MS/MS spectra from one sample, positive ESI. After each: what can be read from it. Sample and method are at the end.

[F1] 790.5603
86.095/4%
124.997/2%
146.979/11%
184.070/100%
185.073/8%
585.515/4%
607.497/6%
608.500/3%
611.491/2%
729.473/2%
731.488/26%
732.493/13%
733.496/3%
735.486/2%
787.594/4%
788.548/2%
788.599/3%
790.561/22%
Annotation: Tentative composition C44H82NNaO7P+. (p = 0.74). RT 498 s.
Peak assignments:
  m/z 86.095 C5H12N+
  m/z 731.488 C41H73NaO7P+ (C3H9N lost)
  m/z 790.561 C44H82NNaO7P+ precursor

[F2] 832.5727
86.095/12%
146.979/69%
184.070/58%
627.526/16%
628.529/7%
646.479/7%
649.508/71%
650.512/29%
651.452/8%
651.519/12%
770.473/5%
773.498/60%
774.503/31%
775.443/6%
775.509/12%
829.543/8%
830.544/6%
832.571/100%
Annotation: Tentative composition C46H84NNaO8P+. (p = 0.61). RT 499 s.
Peak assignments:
  m/z 86.095 C5H12N+
  m/z 773.498 C43H75NaO8P+ (C3H9N lost)
  m/z 774.503 C42H74NNaO8P+ (C4H10 lost)
  m/z 832.571 C46H84NNaO8P+ precursor

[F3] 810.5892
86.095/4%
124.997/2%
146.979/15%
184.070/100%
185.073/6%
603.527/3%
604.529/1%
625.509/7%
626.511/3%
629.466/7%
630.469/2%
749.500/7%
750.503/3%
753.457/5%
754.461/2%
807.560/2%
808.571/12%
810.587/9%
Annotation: Tentative composition C46H85NO8P+. This scan alone may not settle the call. RT 500 s.

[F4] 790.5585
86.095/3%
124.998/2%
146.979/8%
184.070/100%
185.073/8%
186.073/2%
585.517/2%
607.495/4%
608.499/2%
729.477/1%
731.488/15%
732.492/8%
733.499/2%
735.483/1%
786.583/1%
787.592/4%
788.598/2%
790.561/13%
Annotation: Composition C42H81NO10P+; not identified further. This scan alone may not settle the call. RT 501 s.

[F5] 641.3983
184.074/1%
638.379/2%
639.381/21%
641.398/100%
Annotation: Tentative composition C36H58NaO8+. This scan alone may not settle the call. RT 503 s.

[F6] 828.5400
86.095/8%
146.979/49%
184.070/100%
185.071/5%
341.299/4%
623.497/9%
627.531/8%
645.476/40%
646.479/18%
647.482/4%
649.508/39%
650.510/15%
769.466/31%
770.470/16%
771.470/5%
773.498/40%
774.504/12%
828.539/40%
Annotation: Tentative composition C46H80NNaO8P+. (p = 0.53). RT 516 s.
Peak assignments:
  m/z 86.095 C5H12N+
  m/z 769.466 C43H71NaO8P+ (C3H9N lost)
  m/z 770.470 C42H70NNaO8P+ (C4H10 lost)
  m/z 773.498 C43H75NaO8P+ (C3H5N lost)
  m/z 828.539 C46H80NNaO8P+ precursor

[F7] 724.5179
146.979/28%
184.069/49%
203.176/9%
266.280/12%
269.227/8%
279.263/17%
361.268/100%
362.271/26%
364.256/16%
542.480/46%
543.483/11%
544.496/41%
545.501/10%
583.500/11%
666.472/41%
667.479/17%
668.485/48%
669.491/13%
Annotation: Composition C41H75NO7P+; not identified further. RT 521 s.

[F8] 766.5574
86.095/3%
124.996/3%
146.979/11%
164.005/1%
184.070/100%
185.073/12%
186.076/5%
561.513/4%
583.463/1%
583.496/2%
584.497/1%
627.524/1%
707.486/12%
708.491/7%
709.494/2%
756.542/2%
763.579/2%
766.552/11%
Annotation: Tentative composition C40H81NO10P+. RT 526 s.

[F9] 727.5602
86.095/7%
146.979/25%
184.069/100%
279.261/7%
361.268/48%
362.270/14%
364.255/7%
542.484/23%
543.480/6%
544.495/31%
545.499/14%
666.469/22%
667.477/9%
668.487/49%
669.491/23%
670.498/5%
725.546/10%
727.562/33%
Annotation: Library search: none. Formula: undetermined. Precursor loses C3H9N to 668.487. Small ions: 86.095 C5H12N+. RT 527 s.

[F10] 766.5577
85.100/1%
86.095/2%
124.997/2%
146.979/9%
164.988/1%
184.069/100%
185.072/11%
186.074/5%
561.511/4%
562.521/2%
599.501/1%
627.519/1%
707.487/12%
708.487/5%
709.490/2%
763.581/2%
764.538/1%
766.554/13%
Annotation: Tentative composition C40H81NO10P+. RT 527 s.

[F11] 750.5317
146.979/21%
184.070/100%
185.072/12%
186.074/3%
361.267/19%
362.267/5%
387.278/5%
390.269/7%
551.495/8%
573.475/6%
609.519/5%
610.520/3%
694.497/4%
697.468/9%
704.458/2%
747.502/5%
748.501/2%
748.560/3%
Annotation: Tentative composition C41H78NNaO7P+. This ion alone may not settle the call. (p = 0.79). RT 529 s.
Peak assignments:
  m/z 361.267 C21H38NaO3+
  m/z 362.267 C22H36NO3+
  m/z 390.269 C18H42NNaO4P+

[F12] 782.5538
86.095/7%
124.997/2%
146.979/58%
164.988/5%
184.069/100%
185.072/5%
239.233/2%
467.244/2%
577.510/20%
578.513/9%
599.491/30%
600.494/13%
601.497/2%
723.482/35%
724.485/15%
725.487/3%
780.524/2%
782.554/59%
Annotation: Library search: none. Formula: undetermined. Precursor loses C3H9N to 723.482. Small ions: 86.095 C5H12N+. RT 530 s.

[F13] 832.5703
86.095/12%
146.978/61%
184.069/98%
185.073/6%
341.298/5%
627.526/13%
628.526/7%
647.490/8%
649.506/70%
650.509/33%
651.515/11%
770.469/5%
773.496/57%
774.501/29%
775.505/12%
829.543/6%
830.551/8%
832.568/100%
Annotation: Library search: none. Formula: undetermined. Precursor loses C3H9N to 773.496. Small ions: 86.095 C5H12N+. RT 530 s.

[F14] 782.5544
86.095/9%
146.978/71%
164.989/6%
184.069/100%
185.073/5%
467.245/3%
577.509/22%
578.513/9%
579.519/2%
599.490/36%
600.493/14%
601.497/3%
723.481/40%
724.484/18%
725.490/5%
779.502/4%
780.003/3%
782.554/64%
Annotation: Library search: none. Formula: undetermined. Precursor loses C3H9N to 723.481. Small ions: 86.095 C5H12N+. RT 532 s.

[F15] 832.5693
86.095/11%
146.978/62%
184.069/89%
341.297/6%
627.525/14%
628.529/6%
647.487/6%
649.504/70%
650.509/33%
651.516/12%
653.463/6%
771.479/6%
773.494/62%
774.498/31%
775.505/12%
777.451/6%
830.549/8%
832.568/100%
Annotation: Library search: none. Formula: undetermined. Precursor loses C3H9N to 773.494. Small ions: 86.095 C5H12N+. RT 532 s.

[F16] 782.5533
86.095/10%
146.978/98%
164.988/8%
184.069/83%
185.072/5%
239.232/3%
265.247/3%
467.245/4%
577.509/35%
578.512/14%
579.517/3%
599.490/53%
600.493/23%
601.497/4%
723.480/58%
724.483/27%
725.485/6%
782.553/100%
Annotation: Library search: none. Formula: undetermined. Precursor loses C3H9N to 723.480. Small ions: 86.095 C5H12N+. RT 535 s.

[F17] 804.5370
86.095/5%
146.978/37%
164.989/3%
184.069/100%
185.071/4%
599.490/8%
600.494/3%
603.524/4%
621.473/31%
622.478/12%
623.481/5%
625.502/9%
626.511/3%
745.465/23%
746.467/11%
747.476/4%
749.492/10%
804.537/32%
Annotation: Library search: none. Formula: undetermined. Precursor loses C3H9N to 745.465. Small ions: 86.095 C5H12N+. RT 535 s.

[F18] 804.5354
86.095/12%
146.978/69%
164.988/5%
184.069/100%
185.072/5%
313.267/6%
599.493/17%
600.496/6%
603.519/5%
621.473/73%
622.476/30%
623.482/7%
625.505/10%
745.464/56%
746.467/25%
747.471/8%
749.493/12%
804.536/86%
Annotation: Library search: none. Formula: undetermined. Precursor loses C3H9N to 745.464. Small ions: 86.095 C5H12N+. RT 537 s.

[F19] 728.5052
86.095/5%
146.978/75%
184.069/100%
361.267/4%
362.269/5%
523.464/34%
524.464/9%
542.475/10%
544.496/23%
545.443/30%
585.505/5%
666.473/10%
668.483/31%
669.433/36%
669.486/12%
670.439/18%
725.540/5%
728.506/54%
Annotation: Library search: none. Formula: undetermined. Precursor loses C3H9N to 669.433, C2H4O2 to 668.483. Small ions: 86.095 C5H12N+. RT 537 s.

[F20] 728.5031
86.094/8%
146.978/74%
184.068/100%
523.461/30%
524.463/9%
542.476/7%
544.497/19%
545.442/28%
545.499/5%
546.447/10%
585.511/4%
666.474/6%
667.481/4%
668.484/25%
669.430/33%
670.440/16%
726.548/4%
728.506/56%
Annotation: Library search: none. Formula: undetermined. Precursor loses C3H9N to 669.430, C2H4O2 to 668.484. RT 539 s.

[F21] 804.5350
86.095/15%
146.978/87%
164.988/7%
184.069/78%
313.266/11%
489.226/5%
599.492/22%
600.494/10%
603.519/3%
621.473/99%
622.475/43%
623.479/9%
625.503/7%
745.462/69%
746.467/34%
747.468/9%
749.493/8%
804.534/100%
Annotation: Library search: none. Formula: undetermined. Precursor loses C3H9N to 745.462. Small ions: 86.095 C5H12N+. Commonly read as 86.095 (leucine or isoleucine immonium), though other structures fit. RT 540 s.

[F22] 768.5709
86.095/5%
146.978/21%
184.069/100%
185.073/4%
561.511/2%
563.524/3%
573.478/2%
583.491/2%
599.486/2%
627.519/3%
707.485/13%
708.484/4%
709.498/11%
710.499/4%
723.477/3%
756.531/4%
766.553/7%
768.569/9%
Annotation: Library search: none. Formula: undetermined. Precursor loses C3H9N to 709.498. Small ions: 86.095 C5H12N+. RT 551 s.

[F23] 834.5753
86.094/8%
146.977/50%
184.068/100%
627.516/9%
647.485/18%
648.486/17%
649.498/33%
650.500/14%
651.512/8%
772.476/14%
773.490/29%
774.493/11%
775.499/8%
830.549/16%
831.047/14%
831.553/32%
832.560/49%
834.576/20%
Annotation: Tentative composition C40H84NO16+. This spectrum alone may not be enough to confirm it. RT 567 s.

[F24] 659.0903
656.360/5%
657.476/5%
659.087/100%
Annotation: Reads as inorganic or metal-containing ion. This scan alone may not settle the call. (p = 0.77). RT 578 s.

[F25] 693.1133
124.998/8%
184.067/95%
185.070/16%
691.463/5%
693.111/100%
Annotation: Reads as inorganic or metal-containing ion. This scan alone may not settle the call. (p = 0.77). RT 590 s.

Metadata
Organism or sample type: Mus musculus
Instrument: impact
Preparation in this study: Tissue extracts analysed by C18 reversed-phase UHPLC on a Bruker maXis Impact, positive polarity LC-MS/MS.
This injection: material: uterus; method: C18 RP-UHPLC positive maXis Impact
